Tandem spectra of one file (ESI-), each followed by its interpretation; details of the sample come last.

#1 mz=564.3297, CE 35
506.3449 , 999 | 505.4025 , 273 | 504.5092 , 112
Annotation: Ion formula probably C27H51NO9P-. This ion alone may not settle the call. RT = 83.3 min

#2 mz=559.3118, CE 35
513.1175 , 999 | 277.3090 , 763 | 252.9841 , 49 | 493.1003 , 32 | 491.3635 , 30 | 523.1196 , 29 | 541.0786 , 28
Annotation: Ion formula probably C28H47O11-. Some main peaks are unassigned, so the spectrum may be mixed. RT = 81.7 min

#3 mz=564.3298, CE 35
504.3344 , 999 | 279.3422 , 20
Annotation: Ion formula probably C27H51NO9P-. This ion alone may not settle the call. RT = 82.5 min

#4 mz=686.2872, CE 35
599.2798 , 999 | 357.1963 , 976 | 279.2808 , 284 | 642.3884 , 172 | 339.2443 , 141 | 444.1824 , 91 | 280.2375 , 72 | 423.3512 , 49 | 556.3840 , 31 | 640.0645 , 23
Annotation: Candidate ion formulas, none certain: C41H40N3O7- (score 0.23, explains 63%). RT = 81.4 min

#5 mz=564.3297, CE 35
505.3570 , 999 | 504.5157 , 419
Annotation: Ion formula probably C27H51NO9P-. This ion alone may not settle the call. RT = 83.3 min

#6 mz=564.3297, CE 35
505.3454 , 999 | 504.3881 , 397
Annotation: Ion formula probably C27H51NO9P-. This ion alone may not settle the call. Some main peaks are unassigned, so the spectrum may be mixed. RT = 83.4 min

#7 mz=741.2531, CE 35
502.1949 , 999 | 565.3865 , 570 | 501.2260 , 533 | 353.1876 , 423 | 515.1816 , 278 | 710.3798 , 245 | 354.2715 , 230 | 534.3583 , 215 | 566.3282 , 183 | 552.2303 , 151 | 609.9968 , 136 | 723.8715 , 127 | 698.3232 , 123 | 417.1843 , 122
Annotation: Tentatively CN(CCCn1nnc2cc(CNCC(O)c3ccc(O)c4[nH]c(=O)ccc34)ccc21)C1CCC(OC(=O)C(O)(c2cccs2)c2cccs2)CC1 (C38H42N6O6S2, [M-H]-). This scan alone may not settle the call. (p = 0.68). RT = 81.3 min.
Possible structures for C38H42N6O6S2 [M-H]- (probability): CN(CCCn1nnc2cc(CNCC(O)c3ccc(O)c4[nH]c(=O)ccc34)ccc21)C1CCC(OC(=O)C(O)(c2cccs2)c2cccs2)CC1: 0.68; something else: 0.32

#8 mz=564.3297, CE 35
506.3364 , 999 | 505.4679 , 222 | 504.3078 , 91 (C25H47NO7P- (loss of C2H4O2))
Annotation: Ion formula probably C27H51NO9P-. This ion alone may not settle the call. (p = 0.54). RT = 82.6 min

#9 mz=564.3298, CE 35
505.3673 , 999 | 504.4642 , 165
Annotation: Ion formula probably C27H51NO9P-. This ion alone may not settle the call. Some main peaks are unassigned, so the spectrum may be mixed. RT = 83.5 min

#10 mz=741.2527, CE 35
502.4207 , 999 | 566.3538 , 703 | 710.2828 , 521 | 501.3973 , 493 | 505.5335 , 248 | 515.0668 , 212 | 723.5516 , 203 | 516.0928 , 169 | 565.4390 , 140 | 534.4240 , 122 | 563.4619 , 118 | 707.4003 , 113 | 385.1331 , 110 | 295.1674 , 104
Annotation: Ion formula probably C38H41N6O6S2-. This scan alone may not settle the call. Some main peaks are unassigned, so the spectrum may be mixed. RT = 81.3 min

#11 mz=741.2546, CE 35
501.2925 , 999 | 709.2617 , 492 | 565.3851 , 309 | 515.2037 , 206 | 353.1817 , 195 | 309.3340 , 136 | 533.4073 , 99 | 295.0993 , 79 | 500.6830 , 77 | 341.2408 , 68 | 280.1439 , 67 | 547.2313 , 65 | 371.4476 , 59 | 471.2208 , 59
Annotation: Tentatively CN(CCCn1nnc2cc(CNCC(O)c3ccc(O)c4[nH]c(=O)ccc34)ccc21)C1CCC(OC(=O)C(O)(c2cccs2)c2cccs2)CC1 (C38H42N6O6S2, [M-H]-). This scan alone may not settle the call. (p = 0.68). RT = 81.4 min.
Possible structures for C38H42N6O6S2 [M-H]- (probability): CN(CCCn1nnc2cc(CNCC(O)c3ccc(O)c4[nH]c(=O)ccc34)ccc21)C1CCC(OC(=O)C(O)(c2cccs2)c2cccs2)CC1: 0.68; something else: 0.32

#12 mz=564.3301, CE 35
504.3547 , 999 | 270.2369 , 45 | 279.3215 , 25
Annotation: Ion formula probably C27H51NO9P-. RT = 82.5 min

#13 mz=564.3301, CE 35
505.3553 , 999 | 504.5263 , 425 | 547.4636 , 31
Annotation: Ion formula probably C27H51NO9P-. This ion alone may not settle the call. Some main peaks are unassigned, so the spectrum may be mixed. RT = 82.5 min

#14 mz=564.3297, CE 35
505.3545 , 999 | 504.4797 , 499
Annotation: Ion formula probably C27H51NO9P-. This ion alone may not settle the call. Some main peaks are unassigned, so the spectrum may be mixed. RT = 83.3 min

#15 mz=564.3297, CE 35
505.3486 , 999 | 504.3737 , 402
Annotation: Ion formula probably C27H51NO9P-. This ion alone may not settle the call. Some main peaks are unassigned, so the spectrum may be mixed. RT = 82.6 min

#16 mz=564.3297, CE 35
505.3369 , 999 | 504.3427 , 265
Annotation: Ion formula probably C27H51NO9P-. This ion alone may not settle the call. RT = 82.6 min

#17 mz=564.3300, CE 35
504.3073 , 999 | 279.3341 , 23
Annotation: Ion formula probably C27H51NO9P-. RT = 83.5 min

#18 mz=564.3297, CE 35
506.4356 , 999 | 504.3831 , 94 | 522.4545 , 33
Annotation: Ion formula probably C27H51NO9P-. This ion alone may not settle the call. Some main peaks are unassigned, so the spectrum may be mixed. RT = 83.3 min

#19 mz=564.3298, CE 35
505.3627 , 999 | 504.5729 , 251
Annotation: Ion formula probably C27H51NO9P-. This ion alone may not settle the call. RT = 83.5 min

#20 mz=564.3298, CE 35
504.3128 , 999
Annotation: Ion formula probably C27H51NO9P-. This ion alone may not settle the call. RT = 83.4 min

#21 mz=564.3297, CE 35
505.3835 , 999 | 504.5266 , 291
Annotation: Ion formula probably C27H51NO9P-. This ion alone may not settle the call. Some main peaks are unassigned, so the spectrum may be mixed. RT = 83.4 min

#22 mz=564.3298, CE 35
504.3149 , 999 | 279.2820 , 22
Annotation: Ion formula probably C27H51NO9P-. This ion alone may not settle the call. RT = 83.5 min

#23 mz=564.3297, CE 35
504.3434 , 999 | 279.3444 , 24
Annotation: Ion formula probably C27H51NO9P-. This ion alone may not settle the call. RT = 83.4 min

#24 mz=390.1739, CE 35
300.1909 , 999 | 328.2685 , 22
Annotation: Candidate ion formulas, none certain: C21H28NO4S- (score 0.30, explains 56%). RT = 82.0 min

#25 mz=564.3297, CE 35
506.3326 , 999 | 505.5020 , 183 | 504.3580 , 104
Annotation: Candidate ion formulas, none certain: C27H51NO9P- (score 0.67, explains 57%). If right, neutral C27H52NO9P, [M-H]-. RT = 83.0 min

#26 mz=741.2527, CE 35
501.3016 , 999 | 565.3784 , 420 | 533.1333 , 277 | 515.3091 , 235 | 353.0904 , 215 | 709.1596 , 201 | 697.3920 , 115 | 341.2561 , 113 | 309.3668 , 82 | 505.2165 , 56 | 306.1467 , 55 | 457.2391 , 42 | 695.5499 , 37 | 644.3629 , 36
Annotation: Ion formula probably C38H41N6O6S2-. This scan alone may not settle the call. RT = 81.3 min

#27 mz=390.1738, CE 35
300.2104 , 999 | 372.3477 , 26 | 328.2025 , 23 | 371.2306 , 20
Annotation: Candidate ion formulas, none certain: C21H28NO4S- (score 0.26, explains 52%). RT = 82.0 min

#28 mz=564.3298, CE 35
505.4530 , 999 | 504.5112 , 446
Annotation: Ion formula probably C27H51NO9P-. This ion alone may not settle the call. Some main peaks are unassigned, so the spectrum may be mixed. RT = 82.5 min

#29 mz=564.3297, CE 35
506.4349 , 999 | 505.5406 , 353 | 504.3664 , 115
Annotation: Ion formula probably C27H51NO9P-. This ion alone may not settle the call. Some main peaks are unassigned, so the spectrum may be mixed. RT = 82.6 min

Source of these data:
Listed for the study as a whole: Petroselinum crispum, blank sample
Mass spectrometer: LTQ-FT (Thermo Fisher Scientific)
Sample: organism: Petroselinum crispum; cultivar: Paramount; treatment: cultivation shelf grown; tissue: root
Data set: LC-MS analysis of parsley
Accession: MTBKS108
